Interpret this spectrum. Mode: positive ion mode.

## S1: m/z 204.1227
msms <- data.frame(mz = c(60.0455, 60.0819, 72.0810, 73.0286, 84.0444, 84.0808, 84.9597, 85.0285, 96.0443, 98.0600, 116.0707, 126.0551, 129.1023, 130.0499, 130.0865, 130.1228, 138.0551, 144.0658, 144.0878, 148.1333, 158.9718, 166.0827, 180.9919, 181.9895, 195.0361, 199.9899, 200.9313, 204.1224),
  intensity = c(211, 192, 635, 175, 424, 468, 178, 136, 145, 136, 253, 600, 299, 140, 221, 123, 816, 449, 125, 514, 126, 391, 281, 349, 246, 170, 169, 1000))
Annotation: Best ion formula, uncertain: C9H18NO4+. tR 23 s.
Peak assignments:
- 60.0455 = C2H6NO+
- 60.0819 = C3H10N+
- 72.0810 = C4H10N+
- 73.0286 = C3H5O2+
- 84.0444 = C4H6NO+
- 84.0808 = C5H10N+
- 85.0285 = C4H5O2+
- 96.0443 = C5H6NO+
- 98.0600 = C5H8NO+
- 116.0707 = C5H10NO2+
- 126.0551 = C6H8NO2+
- 130.0499 = C5H8NO3+
- 130.0865 = C6H12NO2+
- 130.1228 = C7H16NO+
- 138.0551 = C7H8NO2+
- 144.0658 = C6H10NO3+
- 148.1333 = C7H18NO2+
- 204.1224 = C9H18NO4+ (precursor)

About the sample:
Organism: Mus musculus
Mass spectrometer: Q-Exactive
Preparation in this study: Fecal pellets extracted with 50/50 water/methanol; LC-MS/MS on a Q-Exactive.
Sample metadata: genotype: LDLR knockout; dose: 4 weeks; time: collection 4; setting: On counter; latitude and longitude as deposited: 32.84 N, 117.26 W; cage: 11; treatment: room air control; material: feces; extract: 50/50 water/methanol; medium: high-fat diet
Study: Mouse Fecal Metabolites
Repository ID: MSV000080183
